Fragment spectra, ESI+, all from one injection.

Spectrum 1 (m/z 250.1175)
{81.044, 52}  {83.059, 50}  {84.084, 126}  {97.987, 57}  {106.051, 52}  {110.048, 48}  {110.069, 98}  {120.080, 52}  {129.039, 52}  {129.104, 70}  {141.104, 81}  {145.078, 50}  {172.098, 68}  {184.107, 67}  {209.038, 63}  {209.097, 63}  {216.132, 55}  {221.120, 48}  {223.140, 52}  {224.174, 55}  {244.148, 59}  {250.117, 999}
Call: Ion formula C10H17N3NaO3+; adduct and structure open. This ion alone may not settle the call. Elutes at 0.8 min.

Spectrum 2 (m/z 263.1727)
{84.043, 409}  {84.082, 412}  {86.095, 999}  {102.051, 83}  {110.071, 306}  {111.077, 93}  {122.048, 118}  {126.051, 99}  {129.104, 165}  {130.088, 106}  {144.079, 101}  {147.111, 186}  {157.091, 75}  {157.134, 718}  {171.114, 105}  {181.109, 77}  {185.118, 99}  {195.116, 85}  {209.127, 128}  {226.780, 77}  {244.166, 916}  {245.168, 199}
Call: Tentative composition C15H23N2O2+. A better scan would help confirm this. Confidence 0.57. Elutes at 0.8 min.
Peaks: 209.127 C11H17N2O2+ (C4H6 lost); 171.114 C8H15N2O2+ (C7H8 lost); 157.134 C8H17N2O+; 147.111 C6H15N2O2+; 130.088 C6H12NO2+; 86.095 C5H12N+; 84.043 C4H6NO+

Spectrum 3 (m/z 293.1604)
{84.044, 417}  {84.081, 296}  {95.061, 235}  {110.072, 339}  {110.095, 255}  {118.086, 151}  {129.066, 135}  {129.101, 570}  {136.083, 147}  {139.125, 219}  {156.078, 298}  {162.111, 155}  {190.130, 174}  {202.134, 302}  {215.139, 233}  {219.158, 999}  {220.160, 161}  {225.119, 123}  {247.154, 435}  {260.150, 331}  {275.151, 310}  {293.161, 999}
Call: Tentative composition C14H21N4O3+. Confidence 0.82. Elutes at 0.8 min.
Peaks: 293.161 C14H21N4O3+ (precursor); 275.151 C14H19N4O2+ (H2O lost); 247.154 C13H19N4O+ (CH2O2 lost); 219.158 C12H19N4+ (C2H2O3 lost); 215.139 C10H19N2O3+ (C4H2N2 lost); 202.134 C12H16N3+ (C2H5NO3 lost); 129.101 C6H13N2O+; 129.066 C5H9N2O2+; 118.086 C5H12NO2+; 110.095 C7H12N+; 110.072 C5H8N3+; 95.061 C5H7N2+; 84.081 C5H10N+; 84.044 C4H6NO+

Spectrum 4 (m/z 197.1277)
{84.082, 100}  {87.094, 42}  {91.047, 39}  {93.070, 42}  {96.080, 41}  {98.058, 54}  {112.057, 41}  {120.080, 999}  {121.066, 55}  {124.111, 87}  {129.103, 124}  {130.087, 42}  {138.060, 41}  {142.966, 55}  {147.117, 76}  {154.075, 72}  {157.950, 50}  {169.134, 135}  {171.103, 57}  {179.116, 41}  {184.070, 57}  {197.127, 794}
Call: Tentative composition C10H17N2O2+. Confidence 0.60. Elutes at 0.8 min.
Peaks: 197.127 C10H17N2O2+ (precursor); 179.116 C10H15N2O+ (H2O lost); 169.134 C9H17N2O+ (CO lost); 130.087 C6H12NO2+ (C4H5N lost); 129.103 C6H13N2O+ (C4H4O lost); 124.111 C8H14N+ (C2H3NO2 lost); 120.080 C8H10N+ (C2H7NO2 lost); 96.080 C6H10N+; 93.070 C7H9+; 84.082 C5H10N+

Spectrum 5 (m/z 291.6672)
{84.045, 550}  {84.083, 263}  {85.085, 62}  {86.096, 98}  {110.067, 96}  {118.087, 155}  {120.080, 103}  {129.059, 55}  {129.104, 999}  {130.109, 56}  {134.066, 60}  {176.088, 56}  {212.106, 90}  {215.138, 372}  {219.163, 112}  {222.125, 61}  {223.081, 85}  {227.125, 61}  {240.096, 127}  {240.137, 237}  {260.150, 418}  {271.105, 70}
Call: Fragments with one fitting formula: 86.096 C5H12N+, 84.045 C4H6NO+. Commonly read as 84.045 (glutamate or glutamine fragment), though other structures fit. No formula scored well. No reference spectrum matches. Elutes at 0.8 min.

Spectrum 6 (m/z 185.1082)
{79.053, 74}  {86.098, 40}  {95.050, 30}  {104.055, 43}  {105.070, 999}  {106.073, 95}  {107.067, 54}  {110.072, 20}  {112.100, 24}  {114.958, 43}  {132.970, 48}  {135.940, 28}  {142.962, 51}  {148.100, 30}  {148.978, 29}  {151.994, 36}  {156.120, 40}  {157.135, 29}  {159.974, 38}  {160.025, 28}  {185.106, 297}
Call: Ion C12H13N2+, likely [M]+ of C12H13N2; structure open. A better scan would help confirm this. Confidence 0.70. Elutes at 0.8 min.
Ranked candidates for C12H13N2 [M]+: 0.39 1-[(3-methylphenyl)methyl]pyrazin-1-ium, Cc1cccc(C[n+]2ccncc2)c1; 0.10 1-[(4-methylphenyl)methyl]pyrazin-1-ium, Cc1ccc(C[n+]2ccncc2)cc1; 0.51 none of these
Peaks: 185.106 C12H13N2+ (precursor); 105.070 C8H9+ (C4H4N2 lost); 79.053 C6H7+

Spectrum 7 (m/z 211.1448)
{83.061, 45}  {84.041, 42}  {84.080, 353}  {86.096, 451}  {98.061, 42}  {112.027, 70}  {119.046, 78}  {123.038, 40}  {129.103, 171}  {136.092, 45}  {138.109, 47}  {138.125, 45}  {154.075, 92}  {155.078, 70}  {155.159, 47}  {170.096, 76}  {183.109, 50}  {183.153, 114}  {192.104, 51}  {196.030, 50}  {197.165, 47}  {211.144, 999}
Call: Tentative composition C11H19N2O2+. Likely class: Carboxylic acids and derivatives. Confidence 0.87. Elutes at 0.8 min.
Ranked candidates for C11H18N2O2 [M+H]+: 0.07 Cyclo(proline-leucine), CC(C)CC1NC(=O)C2CCCN2C1=O; 0.03 CCCC1NC(=O)C2CC(C)CN2C1=O; 0.90 none of these
Peaks: 211.144 C11H19N2O2+ (precursor); 129.103 C6H13N2O+ (C5H6O lost); 98.061 C5H8NO+; 86.096 C5H12N+; 84.080 C5H10N+; 83.061 C4H7N2+

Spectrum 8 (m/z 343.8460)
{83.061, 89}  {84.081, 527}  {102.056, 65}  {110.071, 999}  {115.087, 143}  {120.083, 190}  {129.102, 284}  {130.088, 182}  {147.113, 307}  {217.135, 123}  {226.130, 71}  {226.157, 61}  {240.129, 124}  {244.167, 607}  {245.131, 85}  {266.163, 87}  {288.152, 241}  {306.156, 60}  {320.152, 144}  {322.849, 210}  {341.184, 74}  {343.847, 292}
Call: Fragments with one fitting formula: 130.088 C6H12NO2+, 115.087 C5H11N2O+, 102.056 C4H8NO2+, 84.081 C5H10N+, 83.061 C4H7N2+. Commonly read as 84.081 (lysine or pipecolate immonium), though other structures fit. No formula scored well. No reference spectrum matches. Elutes at 0.9 min.

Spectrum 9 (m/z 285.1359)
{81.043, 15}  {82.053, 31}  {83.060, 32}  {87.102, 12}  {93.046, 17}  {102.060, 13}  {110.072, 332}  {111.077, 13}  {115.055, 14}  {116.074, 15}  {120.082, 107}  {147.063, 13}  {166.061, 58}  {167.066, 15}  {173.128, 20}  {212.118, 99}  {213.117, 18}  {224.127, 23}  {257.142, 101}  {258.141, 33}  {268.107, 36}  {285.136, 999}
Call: Tentatively CYCLO(-HIS-PHE), O=C1NC(Cc2cnc[nH]2)C(=O)NC1Cc1ccccc1 or a related isomer (C15H16N4O2, [M+H]+). Confidence 0.68. Elutes at 0.9 min.
Ranked candidates: 0.68 CYCLO(-HIS-PHE), O=C1NC(Cc2cnc[nH]2)C(=O)NC1Cc1ccccc1 as [M+H]+; 0.09 Phe-his, NC(Cc1ccccc1)C(=O)NC(Cc1cnc[nH]1)C(=O)O as [M+H-H2O]+; 0.23 none of these
Peaks: 285.136 C15H17N4O2+ (precursor); 268.107 C15H14N3O2+ (NH3 lost); 212.118 C13H14N3+ (C2H3NO2 lost); 166.061 C7H8N3O2+; 120.082 C8H10N+; 115.055 C9H7+; 110.072 C5H8N3+; 93.046 C5H5N2+; 83.060 C4H7N2+; 81.043 C4H5N2+

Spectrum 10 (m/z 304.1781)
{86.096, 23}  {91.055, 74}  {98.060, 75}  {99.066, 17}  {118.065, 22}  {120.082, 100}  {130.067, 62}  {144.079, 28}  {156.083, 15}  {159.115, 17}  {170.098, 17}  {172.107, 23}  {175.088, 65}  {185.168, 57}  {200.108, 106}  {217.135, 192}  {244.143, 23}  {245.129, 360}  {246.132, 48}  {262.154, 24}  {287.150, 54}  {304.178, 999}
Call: Likely N=C(N)NCCCC1NC(=O)C(Cc2ccccc2)NC1=O or a close isomer (C15H21N5O2, [M+H]+). Likely class: Carboxylic acids and derivatives. Confidence 0.76. Elutes at 0.9 min.
Ranked candidates for C15H21N5O2 [M+H]+: 0.76 N=C(N)NCCCC1NC(=O)C(Cc2ccccc2)NC1=O; 0.24 none of these
Peaks: 304.178 C15H22N5O2+ (precursor); 287.150 C15H19N4O2+ (NH3 lost); 262.154 C14H20N3O2+ (CH2N2 lost); 245.129 C14H17N2O2+ (CH5N3 lost); 244.143 C14H18N3O+ (CH4N2O lost); 217.135 C13H17N2O+ (C2H5N3O lost); 200.108 C13H14NO+; 172.107 C7H14N3O2+; 159.115 C12H15+; 120.082 C8H10N+; 118.065 C8H8N+; 98.060 C5H8NO+; 91.055 C7H7+; 86.096 C5H12N+

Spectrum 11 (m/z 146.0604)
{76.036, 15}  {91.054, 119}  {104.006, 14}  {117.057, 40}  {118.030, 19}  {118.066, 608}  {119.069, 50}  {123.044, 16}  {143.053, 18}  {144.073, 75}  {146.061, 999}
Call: Ion formula C9H8NO+; adduct and structure open. A better scan would help confirm this. Confidence 0.98. Elutes at 0.9 min.
Peaks: 146.061 C9H8NO+ (precursor); 118.066 C8H8N+ (CO lost); 91.054 C7H7+ (C2HNO lost)

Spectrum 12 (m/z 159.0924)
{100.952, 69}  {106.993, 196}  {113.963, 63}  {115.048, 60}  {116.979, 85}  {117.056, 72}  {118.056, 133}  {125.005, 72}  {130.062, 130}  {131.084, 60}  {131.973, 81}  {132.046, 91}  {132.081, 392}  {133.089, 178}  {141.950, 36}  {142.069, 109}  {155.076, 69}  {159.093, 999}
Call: Tentative composition C10H11N2+. Elutes at 1.0 min.

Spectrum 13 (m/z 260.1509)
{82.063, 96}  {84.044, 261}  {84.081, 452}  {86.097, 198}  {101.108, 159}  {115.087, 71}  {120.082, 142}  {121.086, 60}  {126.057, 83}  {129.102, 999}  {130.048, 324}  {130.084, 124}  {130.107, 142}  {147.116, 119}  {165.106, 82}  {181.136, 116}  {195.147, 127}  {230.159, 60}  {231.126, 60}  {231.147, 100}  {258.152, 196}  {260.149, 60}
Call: Tentative composition C13H18N5O+. The call may need more than this one scan. Confidence 0.74. Elutes at 1.0 min.
Ranked candidates for C13H17N5O [M+H]+: 0.44 1,N6-Hydroxy-epoxyoctenal-adenine, CCCCCC(O)c1cnc2c3[nH]cnc3ncn12; 0.56 none of these
Peaks: 260.149 C13H18N5O+ (precursor); 231.126 C12H15N4O+ (CH3N lost); 129.102 C6H13N2O+; 120.082 C8H10N+; 115.087 C5H11N2O+; 101.108 C5H13N2+; 86.097 C5H12N+; 84.081 C5H10N+; 84.044 C4H6NO+; 82.063 C5H8N+

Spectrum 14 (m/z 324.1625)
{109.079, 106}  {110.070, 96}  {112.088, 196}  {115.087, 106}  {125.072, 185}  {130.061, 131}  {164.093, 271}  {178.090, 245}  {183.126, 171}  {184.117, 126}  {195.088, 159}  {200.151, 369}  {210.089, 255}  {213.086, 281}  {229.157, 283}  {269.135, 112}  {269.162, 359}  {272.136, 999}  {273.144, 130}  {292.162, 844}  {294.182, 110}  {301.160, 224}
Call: Fragments with one fitting formula: 125.072 C6H9N2O+, 115.087 C5H11N2O+. No formula scored well. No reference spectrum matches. Elutes at 1.0 min.

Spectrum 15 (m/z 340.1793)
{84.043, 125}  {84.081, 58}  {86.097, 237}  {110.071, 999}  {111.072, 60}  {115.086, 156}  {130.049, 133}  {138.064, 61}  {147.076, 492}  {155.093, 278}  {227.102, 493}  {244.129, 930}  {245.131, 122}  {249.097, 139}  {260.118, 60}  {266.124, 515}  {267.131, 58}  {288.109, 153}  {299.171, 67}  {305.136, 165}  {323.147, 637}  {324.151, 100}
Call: Tentatively Alogliptin, Cn1c(=O)cc(N2CCCC(N)C2)n(Cc2ccccc2C#N)c1=O (C18H21N5O2, [M+H]+). A better scan would help confirm this. Confidence 0.53. Elutes at 1.0 min.
Ranked candidates for C18H21N5O2 [M+H]+: 0.53 Alogliptin, Cn1c(=O)cc(N2CCCC(N)C2)n(Cc2ccccc2C#N)c1=O; 0.47 none of these
Peaks: 323.147 C18H19N4O2+ (NH3 lost); 260.118 C17H14N3+ (CH8N2O2 lost); 155.093 C6H11N4O+; 115.086 C5H11N2O+; 110.071 C5H8N3+; 86.097 C5H12N+; 84.081 C5H10N+; 84.043 C4H6NO+

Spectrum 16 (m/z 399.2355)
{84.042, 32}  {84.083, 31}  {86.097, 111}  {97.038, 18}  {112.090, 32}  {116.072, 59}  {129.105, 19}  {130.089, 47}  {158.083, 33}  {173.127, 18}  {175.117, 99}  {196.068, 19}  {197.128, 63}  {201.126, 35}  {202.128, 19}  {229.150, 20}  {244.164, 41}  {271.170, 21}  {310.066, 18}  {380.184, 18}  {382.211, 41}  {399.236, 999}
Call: Tentatively Pyroglutamylisoleucylarginine, CCC(C)C(NC(=O)C1CCC(=O)N1)C(=O)NC(CCCN=C(N)N)C(=O)O or a related isomer (C17H30N6O5, [M+H]+). A better scan would help confirm this. Confidence 0.60. Elutes at 1.0 min.
Ranked candidates for C17H30N6O5 [M+H]+: 0.07 Pyroglutamylisoleucylarginine, CCC(C)C(NC(=O)C1CCC(=O)N1)C(=O)NC(CCCN=C(N)N)C(=O)O; 0.03 CC(C)CC(NC(=O)C1CCC(=O)N1)C(=O)NC(CCCN=C(N)N)C(=O)O; 0.90 none of these
Peaks: 399.236 C17H31N6O5+ (precursor); 382.211 C17H28N5O5+ (NH3 lost); 271.170 C7H23N6O5+; 244.164 C11H22N3O3+; 202.128 C7H16N5O2+; 197.128 C10H17N2O2+; 175.117 C6H15N4O2+; 173.127 C8H17N2O2+; 86.097 C5H12N+

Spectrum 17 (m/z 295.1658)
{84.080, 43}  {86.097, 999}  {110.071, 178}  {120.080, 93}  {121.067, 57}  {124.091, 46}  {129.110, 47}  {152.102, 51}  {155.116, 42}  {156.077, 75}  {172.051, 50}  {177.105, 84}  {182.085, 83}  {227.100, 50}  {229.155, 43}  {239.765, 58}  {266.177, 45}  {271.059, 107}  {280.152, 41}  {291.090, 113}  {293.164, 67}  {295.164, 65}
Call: Tentatively H-Leu-Tyr-OH, CC(C)CC(N)C(=O)NC(Cc1ccc(O)cc1)C(=O)O or a related isomer (C15H22N2O4, [M+H]+). A better scan would help confirm this. Confidence 0.54. Elutes at 1.1 min.
Ranked candidates for C15H22N2O4 [M+H]+: 0.28 H-Leu-Tyr-OH, CC(C)CC(N)C(=O)NC(Cc1ccc(O)cc1)C(=O)O; 0.09 Ile-Tyr, CCC(C)C(N)C(=O)NC(Cc1ccc(O)cc1)C(=O)O; 0.63 none of these
Peaks: 295.164 C15H23N2O4+ (precursor); 229.155 C11H21N2O3+ (C4H2O lost); 227.100 C10H15N2O4+ (C5H8 lost); 155.116 C8H15N2O+; 120.080 C8H10N+; 86.097 C5H12N+; 84.080 C5H10N+

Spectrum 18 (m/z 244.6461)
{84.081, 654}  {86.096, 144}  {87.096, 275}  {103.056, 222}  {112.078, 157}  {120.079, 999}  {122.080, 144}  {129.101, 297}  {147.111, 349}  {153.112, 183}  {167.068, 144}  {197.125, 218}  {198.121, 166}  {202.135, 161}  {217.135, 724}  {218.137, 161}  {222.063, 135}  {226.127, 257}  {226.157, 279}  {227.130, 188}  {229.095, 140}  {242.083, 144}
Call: No formula scored well. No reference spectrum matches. Elutes at 1.1 min.

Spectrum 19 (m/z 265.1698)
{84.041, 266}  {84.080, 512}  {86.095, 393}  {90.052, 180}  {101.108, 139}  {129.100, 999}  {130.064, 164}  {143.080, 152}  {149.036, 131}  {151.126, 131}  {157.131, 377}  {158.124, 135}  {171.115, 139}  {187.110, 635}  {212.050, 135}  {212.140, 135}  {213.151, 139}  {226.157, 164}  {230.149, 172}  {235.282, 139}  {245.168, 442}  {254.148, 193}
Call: Fragments with one fitting formula: 101.108 C5H13N2+, 86.095 C5H12N+, 84.080 C5H10N+. Commonly read as 86.095 (leucine or isoleucine immonium), 84.080 (lysine or pipecolate immonium), though other structures fit. No formula scored well. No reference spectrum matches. Elutes at 1.1 min.

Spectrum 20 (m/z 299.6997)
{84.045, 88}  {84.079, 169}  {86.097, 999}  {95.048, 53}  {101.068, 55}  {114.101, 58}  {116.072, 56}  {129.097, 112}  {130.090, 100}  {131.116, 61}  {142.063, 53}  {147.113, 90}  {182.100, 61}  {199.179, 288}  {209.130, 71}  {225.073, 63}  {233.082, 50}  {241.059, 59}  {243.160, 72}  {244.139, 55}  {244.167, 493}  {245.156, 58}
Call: Fragments with one fitting formula: 86.097 C5H12N+, 84.079 C5H10N+, 84.045 C4H6NO+. Commonly read as 86.097 (leucine or isoleucine immonium), 84.079 (lysine or pipecolate immonium), though other structures fit. No formula scored well. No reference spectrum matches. Elutes at 1.2 min.

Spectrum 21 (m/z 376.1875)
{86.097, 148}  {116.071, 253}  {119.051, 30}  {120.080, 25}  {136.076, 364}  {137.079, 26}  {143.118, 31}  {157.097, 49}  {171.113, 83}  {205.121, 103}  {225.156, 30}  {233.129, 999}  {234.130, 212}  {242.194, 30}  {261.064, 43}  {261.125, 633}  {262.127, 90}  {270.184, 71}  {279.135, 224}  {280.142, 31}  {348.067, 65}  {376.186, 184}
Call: Likely Pro-Tyr-Pro, O=C(NC(Cc1ccc(O)cc1)C(=O)N1CCCC1C(=O)O)C1CCCN1 or a close isomer (C19H25N3O5, [M+H]+). Confidence 0.72. Elutes at 1.3 min.
Ranked candidates for C19H25N3O5 [M+H]+: 0.72 Pro-Tyr-Pro, O=C(NC(Cc1ccc(O)cc1)C(=O)N1CCCC1C(=O)O)C1CCCN1; 0.28 none of these
Peaks: 376.186 C19H26N3O5+ (precursor); 279.135 C14H19N2O4+ (C5H7NO lost); 270.184 C18H24NO+; 261.125 C14H17N2O3+; 205.121 C13H17O2+; 171.113 C8H15N2O2+; 157.097 C7H13N2O2+; 136.076 C8H10NO+; 116.071 C5H10NO2+; 86.097 C5H12N+

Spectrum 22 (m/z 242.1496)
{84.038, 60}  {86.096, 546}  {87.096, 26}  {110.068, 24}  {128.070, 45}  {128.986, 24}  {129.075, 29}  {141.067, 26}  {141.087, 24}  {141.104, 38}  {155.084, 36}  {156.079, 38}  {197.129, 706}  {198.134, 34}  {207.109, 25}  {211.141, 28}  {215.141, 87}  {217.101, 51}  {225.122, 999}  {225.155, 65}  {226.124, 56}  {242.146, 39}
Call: Tentatively CC(C)CC1NC(=O)C(CCC(N)=O)NC1=O or a related isomer (C11H19N3O3, [M+H]+). Likely class: Carboxylic acids and derivatives. Confidence 0.58. Elutes at 1.3 min.
Ranked candidates for C11H19N3O3 [M+H]+: 0.58 CC(C)CC1NC(=O)C(CCC(N)=O)NC1=O; 0.03 3-(5-butan-2-yl-3,6-dioxopiperazin-2-yl)propanamide, CCC(C)C1NC(=O)C(CCC(N)=O)NC1=O (in silico); 0.39 none of these
Peaks: 225.122 C11H17N2O3+ (NH3 lost); 197.129 C10H17N2O2+ (CH3NO lost); 128.070 C6H10NO2+; 86.096 C5H12N+

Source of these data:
Study organism: Escherichia coli
Acquired on: maXis 4G
Material: culture supernatant
Medium: tryptic soy broth
Extract: solid-phase extraction, methanol eluate
Dataset: AMG Bloom Attack
Keywords: bacteria, cultures, bloom
Accession: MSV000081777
